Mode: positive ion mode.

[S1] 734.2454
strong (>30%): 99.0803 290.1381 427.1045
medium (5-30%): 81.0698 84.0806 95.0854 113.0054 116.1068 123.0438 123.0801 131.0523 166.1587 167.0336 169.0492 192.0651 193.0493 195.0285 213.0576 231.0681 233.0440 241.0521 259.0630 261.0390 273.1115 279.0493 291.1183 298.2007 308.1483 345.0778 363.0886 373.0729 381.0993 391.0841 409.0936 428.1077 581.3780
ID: By mass alone: 169.0492 C8H9O4+, 99.0803 C6H11O+, 84.0806 C5H10N+. Commonly read as 84.0806 (lysine or pipecolate immonium), though other structures fit. Elutes at 3.4 min.

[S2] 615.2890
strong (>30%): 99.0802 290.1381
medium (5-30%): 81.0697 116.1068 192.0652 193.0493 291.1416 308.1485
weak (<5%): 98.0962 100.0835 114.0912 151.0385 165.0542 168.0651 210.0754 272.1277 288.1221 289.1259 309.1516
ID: By mass alone: 116.1068 C6H14NO+, 99.0802 C6H11O+, 81.0697 C6H9+. Elutes at 3.4 min.

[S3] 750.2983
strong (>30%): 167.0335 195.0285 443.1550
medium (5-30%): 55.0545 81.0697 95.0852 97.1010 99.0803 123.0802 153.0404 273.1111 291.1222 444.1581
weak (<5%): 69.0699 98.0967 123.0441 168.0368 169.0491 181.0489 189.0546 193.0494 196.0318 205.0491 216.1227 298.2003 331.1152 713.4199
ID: By mass alone: 99.0803 C6H11O+, 97.1010 C7H13+, 81.0697 C6H9+. Elutes at 3.5 min.

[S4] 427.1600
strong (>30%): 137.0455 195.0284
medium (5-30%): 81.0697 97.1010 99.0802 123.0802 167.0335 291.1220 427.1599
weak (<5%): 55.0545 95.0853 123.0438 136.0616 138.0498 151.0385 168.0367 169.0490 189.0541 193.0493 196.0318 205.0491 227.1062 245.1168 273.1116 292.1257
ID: Formula candidates: C21H23N4O6+, score 0.65; C21H31O5S2+, score 0.10. The first would be C21H22N4O6 as [M+H]+. If C21H23N4O6+: assigned ions: 195.0284 C9H7O5+, 137.0455 C5H5N4O+. Elutes at 3.5 min.

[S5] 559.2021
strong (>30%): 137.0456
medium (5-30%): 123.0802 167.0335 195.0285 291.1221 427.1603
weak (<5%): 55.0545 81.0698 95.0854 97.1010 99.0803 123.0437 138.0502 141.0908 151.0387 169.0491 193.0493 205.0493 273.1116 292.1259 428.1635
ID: Neutral losses: C5H8O4 to 427.1603. By mass alone: 137.0456 C5H5N4O+, 123.0802 C8H11O+. Formula candidates: C26H31N4O10+, score 0.23. Elutes at 3.5 min.

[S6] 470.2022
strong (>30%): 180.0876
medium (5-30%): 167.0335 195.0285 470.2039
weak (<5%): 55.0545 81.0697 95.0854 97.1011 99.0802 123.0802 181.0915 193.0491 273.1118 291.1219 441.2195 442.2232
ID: Unknown. Elutes at 3.5 min.

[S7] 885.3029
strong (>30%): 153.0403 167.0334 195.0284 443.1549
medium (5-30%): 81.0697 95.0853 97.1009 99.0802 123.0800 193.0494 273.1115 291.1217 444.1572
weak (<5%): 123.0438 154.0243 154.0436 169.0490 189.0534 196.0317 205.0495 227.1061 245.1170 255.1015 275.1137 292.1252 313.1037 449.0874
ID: Possibly a dimer of the ion at 443.1549. By mass alone: 123.0800 C8H11O+, 99.0802 C6H11O+, 81.0697 C6H9+. Elutes at 3.6 min.

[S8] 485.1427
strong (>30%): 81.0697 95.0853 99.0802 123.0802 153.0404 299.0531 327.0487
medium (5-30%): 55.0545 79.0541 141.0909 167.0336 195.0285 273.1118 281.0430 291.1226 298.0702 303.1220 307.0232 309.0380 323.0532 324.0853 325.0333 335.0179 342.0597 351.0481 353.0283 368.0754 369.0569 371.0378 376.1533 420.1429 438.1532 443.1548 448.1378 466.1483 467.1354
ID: By mass alone: 99.0802 C6H11O+, 95.0853 C7H11+, 81.0697 C6H9+. Elutes at 3.6 min.

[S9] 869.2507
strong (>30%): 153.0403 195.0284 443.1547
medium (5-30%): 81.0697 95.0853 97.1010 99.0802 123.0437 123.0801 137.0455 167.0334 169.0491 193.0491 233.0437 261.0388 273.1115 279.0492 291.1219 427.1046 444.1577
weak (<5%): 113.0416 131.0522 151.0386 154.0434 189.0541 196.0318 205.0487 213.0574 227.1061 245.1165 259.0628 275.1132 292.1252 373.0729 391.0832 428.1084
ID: By mass alone: 123.0801 C8H11O+, 99.0802 C6H11O+, 81.0697 C6H9+. Elutes at 3.6 min.

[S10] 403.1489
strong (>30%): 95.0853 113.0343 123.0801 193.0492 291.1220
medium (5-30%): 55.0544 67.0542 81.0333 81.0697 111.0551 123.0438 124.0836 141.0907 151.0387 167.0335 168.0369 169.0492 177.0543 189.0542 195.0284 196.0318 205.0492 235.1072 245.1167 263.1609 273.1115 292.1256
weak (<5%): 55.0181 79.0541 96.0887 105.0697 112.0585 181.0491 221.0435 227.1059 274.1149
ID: By mass alone: 123.0801 C8H11O+, 113.0343 C4H5N2O2+, 95.0853 C7H11+. Formula candidates: C20H23N2O7+, score 0.81. The first would be C20H22N2O7 as [M+H]+. Elutes at 3.6 min.

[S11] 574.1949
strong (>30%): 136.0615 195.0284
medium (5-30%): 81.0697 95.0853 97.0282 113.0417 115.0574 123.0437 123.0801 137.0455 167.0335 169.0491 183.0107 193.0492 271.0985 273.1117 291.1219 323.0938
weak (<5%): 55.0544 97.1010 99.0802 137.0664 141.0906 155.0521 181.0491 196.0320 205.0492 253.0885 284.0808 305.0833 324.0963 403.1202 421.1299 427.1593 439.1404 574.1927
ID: By mass alone: 137.0455 C5H5N4O+, 136.0615 C5H6N5+, 123.0801 C8H11O+. Commonly read as 136.0615 (protonated adenine), though other structures fit. Formula candidates: C26H32N5O8S+, score 0.17. Elutes at 3.7 min.

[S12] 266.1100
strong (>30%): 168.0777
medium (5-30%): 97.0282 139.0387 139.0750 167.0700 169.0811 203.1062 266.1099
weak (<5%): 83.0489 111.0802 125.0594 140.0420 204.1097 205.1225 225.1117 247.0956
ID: Ion C14H17O5+, likely [M+H]+ of C14H16O5; structure open. The selected precursor is its M+1 isotope peak. Elutes at 3.7 min.

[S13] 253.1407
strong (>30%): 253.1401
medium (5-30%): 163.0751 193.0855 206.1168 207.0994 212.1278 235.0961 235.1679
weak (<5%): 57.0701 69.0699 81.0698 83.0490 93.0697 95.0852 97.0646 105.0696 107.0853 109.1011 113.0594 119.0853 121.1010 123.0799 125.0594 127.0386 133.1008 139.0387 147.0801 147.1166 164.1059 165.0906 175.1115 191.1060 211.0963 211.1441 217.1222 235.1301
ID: Neutral losses: H2O to 235.1301, C2H6O to 207.0994. Ion C12H22NaO4+, likely [M+Na]+ of C12H22O4; structure open. Another ion of the same compound would help confirm this. Elutes at 3.8 min.

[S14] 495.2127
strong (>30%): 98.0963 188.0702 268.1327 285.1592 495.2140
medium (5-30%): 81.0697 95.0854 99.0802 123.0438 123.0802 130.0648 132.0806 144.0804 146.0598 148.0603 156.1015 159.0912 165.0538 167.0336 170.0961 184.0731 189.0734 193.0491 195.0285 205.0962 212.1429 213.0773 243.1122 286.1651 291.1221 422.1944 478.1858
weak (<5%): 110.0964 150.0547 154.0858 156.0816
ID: Ion C27H31N2O7+, likely [M+H]+ of C27H30N2O7; structure open. Elutes at 3.8 min.

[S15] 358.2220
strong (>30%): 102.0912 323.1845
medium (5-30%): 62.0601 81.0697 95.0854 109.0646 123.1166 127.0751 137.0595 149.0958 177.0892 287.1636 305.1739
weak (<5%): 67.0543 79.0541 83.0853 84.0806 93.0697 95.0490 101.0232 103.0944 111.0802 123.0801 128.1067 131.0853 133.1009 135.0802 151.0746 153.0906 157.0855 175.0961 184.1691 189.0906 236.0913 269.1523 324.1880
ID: Neutral losses: H2O + NH3 to 323.1845. Best ion formula, uncertain: C18H32NO6+. Another ion of the same compound would help confirm this. Elutes at 3.9 min.

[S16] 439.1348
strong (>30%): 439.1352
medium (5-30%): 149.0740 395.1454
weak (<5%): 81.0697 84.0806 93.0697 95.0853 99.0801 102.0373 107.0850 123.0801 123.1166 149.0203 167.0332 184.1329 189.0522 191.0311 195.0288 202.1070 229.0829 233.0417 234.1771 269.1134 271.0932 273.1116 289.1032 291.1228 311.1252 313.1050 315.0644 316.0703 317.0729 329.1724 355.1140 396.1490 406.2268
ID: Neutral losses: CO2 to 395.1454. By mass alone: 123.0801 C8H11O+, 95.0853 C7H11+, 81.0697 C6H9+. Elutes at 4.1 min.

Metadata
Organism: Alternaria
MS platform: Q Exactive
Study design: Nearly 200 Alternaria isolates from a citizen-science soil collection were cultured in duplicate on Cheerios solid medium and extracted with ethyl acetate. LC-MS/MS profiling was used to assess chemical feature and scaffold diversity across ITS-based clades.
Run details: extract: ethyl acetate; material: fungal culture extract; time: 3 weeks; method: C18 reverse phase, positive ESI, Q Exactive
Dataset: Chemical and Genetic Fungal Diversity
Tags: LCMS, ALTERNARIA
MassIVE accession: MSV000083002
